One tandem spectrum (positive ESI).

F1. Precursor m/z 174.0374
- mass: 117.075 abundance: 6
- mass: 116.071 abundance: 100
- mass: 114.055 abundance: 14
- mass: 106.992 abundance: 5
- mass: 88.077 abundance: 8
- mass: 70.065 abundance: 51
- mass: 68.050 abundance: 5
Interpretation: No annotation. Elutes at 1.6 min.

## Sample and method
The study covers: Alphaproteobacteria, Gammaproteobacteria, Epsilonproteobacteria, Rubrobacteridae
MS platform: maXis
Method: C18 reversed phase, positive ESI, maXis QToF
Material: bacterial cells
Extract: acetone extract of biomass
Title: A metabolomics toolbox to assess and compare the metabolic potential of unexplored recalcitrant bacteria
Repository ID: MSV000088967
